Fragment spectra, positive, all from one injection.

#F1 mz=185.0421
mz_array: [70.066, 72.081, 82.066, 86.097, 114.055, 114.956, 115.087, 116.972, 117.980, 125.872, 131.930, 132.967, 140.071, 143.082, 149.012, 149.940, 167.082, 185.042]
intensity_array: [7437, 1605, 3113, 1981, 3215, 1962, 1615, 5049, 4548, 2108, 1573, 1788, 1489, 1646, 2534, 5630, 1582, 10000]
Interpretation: Reads as inorganic or metal-containing ion. A better scan would help confirm this. Confidence 0.78. It comes off at 6.2 min.

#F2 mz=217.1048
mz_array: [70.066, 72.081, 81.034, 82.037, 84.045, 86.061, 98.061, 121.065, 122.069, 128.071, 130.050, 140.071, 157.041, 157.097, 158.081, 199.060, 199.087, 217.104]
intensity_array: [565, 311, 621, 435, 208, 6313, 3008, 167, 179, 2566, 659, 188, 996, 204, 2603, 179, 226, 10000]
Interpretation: Fragments with one fitting formula: 158.081 C7H12NO3+, 98.061 C5H8NO+, 86.061 C4H8NO+, 70.066 C4H8N+. It comes off at 6.2 min.

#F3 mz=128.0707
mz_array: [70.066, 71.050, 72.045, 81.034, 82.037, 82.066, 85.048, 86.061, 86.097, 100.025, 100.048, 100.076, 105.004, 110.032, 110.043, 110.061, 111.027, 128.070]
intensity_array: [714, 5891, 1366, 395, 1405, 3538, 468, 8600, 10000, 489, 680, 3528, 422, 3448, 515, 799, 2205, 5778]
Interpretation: Composition C6H10NO2+; not identified further. A better scan would help confirm this. Confidence 0.97. It comes off at 6.2 min.
Peak formulas, by exact mass: 128.070 = C6H10NO2+ precursor; 110.061 = C6H8NO+ (H2O lost); 100.076 = C5H10NO+ (CO lost); 86.061 = C4H8NO+ (C2H2O lost); 82.066 = C5H8N+ (CH2O2 lost); 72.045 = C3H6NO+ (C3H4O lost); 71.050 = C4H7O+ (C2H3NO lost); 70.066 = C4H8N+ (C2H2O2 lost)

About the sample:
MS platform: Q Exactive
Run type: medium control
Extract: methanol
Medium: MYM
Study: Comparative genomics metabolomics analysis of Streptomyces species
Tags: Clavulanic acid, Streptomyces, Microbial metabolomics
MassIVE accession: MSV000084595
